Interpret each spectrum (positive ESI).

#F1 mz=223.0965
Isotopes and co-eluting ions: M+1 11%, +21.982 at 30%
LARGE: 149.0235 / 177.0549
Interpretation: Precursor loses C2H6O to 177.0549. Likely Diethyl phthalate, CCOC(=O)c1ccccc1C(=O)OCC (C12H14O4, [M+H]+). Eluted at 15.1 min. Collision energy 30.
Ranked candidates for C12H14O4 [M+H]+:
- Diethyl phthalate, CCOC(=O)c1ccccc1C(=O)OCC 0.85
- not listed 0.15

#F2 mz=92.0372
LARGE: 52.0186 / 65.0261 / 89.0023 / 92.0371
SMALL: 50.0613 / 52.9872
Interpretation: Precursor loses HCN to 65.0261. Small ions: 52.0186 C3H2N+. No formula scored well. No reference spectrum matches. Eluted at 15.0 min. Collision energy 30.

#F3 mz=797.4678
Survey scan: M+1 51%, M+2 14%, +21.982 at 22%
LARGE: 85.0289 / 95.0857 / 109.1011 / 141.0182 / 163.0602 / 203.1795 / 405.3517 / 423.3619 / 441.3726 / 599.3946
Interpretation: Tentatively Soyasaponin III, CC1(C)CC(O)C2(C)CCC3(C)C(=CCC4C5(C)CCC(OC6OC(C(=O)O)C(O)C(O)C6OC6OC(CO)C(O)C(O)C6O)C(C)(CO)C5CCC43C)C2C1 or a related isomer (C42H68O14, [M+H]+). Class: Prenol lipids. Eluted at 15.1 min. Collision energy 30.
Ranked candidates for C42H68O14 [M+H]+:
- Soyasaponin III, CC1(C)CC(O)C2(C)CCC3(C)C(=CCC4C5(C)CCC(OC6OC(C(=O)O)C(O)C(O)C6OC6OC(CO)C(O)C(O)C6O)C(C)(CO)C5CCC43C)C2C1 0.65
- CC1(C)CC2C3=CCC4C5(C)CCC(OC6OC(C(=O)O)C(O)C(O)C6OC6OC(CO)C(O)C(O)C6O)C(C)(CO)C5CCC4(C)C3(C)CCC2(C)CC1O 0.07
- not listed 0.28

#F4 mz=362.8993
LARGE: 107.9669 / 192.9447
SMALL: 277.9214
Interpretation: Reads as salt cluster ion (N4O12Na5+). Eluted at 15.1 min. Collision energy 30.

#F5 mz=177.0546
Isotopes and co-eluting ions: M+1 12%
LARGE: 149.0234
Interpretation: Precursor loses C2H4 to 149.0234. Tentative composition C10H9O3+. May be an in-source fragment. Eluted at 15.1 min. Collision energy 30.

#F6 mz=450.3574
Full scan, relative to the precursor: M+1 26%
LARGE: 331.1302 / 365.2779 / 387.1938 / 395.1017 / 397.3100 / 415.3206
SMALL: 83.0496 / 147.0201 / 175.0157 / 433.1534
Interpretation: Precursor loses H2O + NH3 to 415.3206. C27H48NO4+; most likely C27H44O4 as [M+NH4]+. No structure assigned. Eluted at 15.1 min. Collision energy 30.

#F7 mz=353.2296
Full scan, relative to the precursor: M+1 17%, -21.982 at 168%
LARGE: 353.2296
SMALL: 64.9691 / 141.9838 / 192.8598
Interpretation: Ion formula C18H34NaO5+; adduct and structure open. This ion alone may not settle the call. Eluted at 15.0 min. Collision energy 30.

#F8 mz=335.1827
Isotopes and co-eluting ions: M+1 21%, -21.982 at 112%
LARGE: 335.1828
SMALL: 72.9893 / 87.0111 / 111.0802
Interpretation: Tentative composition C17H28NaO5+. Eluted at 15.1 min. Collision energy 30.
Ranked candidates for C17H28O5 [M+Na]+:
- Arteether, CCOC1OC2OC3(C)CCC4C(C)CCC(C1C)C24OO3 0.11
- not listed 0.89

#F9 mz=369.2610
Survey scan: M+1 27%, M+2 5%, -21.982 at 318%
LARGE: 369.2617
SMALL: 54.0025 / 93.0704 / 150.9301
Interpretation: Ion formula C19H38NaO5+; adduct and structure open. This ion alone may not settle the call. Eluted at 15.1 min. Collision energy 30.

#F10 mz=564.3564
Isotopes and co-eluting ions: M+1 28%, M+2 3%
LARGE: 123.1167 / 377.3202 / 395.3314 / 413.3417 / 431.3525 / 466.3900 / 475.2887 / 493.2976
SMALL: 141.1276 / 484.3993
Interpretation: C28H54NO8S+; most likely C28H50O8S as [M+NH4]+. No structure assigned. Eluted at 15.0 min. Collision energy 30.

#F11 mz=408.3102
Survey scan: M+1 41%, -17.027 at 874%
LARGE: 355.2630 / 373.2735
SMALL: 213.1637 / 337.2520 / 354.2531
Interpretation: Precursor loses H2O + NH3 to 373.2735. Tentatively 7alpha-hydroxy-3-oxo-5beta-cholan-24-oate, CC(CCC(=O)O)C1CCC2C3C(O)CC4CC(=O)CCC4(C)C3CCC12C or a related isomer (C24H38O4, [M+NH4]+). Class: Steroids and steroid derivatives. Eluted at 14.9 min. Collision energy 30.
Ranked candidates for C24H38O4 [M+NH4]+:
- Apocholic acid, CC(CCC(=O)O)C1CCC2=C3CCC4CC(O)CCC4(C)C3CC(O)C21C 0.30
- 7alpha-hydroxy-3-oxo-5beta-cholan-24-oate, CC(CCC(=O)O)C1CCC2C3C(O)CC4CC(=O)CCC4(C)C3CCC12C 0.12
- not listed 0.58

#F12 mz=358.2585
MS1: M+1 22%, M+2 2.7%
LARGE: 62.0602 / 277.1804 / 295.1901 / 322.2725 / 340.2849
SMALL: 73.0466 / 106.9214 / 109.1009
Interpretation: Tentative composition C19H36NO5+. A better scan would help confirm this. Eluted at 15.0 min. Collision energy 30.

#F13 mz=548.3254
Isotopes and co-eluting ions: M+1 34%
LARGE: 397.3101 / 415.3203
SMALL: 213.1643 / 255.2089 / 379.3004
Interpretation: C27H50NO8S+; most likely C27H46O8S as [M+NH4]+. No structure assigned. Eluted at 15.1 min. Collision energy 30.

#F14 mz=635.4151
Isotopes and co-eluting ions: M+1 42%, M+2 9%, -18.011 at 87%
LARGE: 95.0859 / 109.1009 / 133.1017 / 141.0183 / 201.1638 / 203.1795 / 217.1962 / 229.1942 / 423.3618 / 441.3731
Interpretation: C36H59O9+; most likely C36H58O9 as [M+H]+. No structure assigned. Eluted at 15.0 min. Collision energy 30.
Ranked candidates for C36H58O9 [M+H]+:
- soyasapogenol B 3-O-beta-glucuronide, CC1(C)CC(O)C2(C)CCC3(C)C(=CCC4C5(C)CCC(OC6OC(C(=O)O)C(O)C(O)C6O)C(C)(CO)C5CCC43C)C2C1 0.17
- not listed 0.83

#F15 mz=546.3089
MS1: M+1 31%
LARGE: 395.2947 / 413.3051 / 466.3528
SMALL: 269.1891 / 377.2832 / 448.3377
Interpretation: Precursor loses SO3 to 466.3528. Tentative composition C27H48NO8S+. Eluted at 15.0 min. Collision energy 30.

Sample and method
Acquired on: Thermo Q Exactive Orbitrap
Preparation in this study: Intestinal contents lysed in acetonitrile/methanol/ammonium bicarbonate, proteins precipitated with methanol, dried and reconstituted; RPLC positive mode on Hypersil Gold C18, Q Exactive HF Orbitrap, 30 min gradient.
Run details: run type: pooled QC; chromatography: Reversed phase; Thermo Hypersil GOLD aQ (100 x 2.1mm,1.9um); material: Feces
Project: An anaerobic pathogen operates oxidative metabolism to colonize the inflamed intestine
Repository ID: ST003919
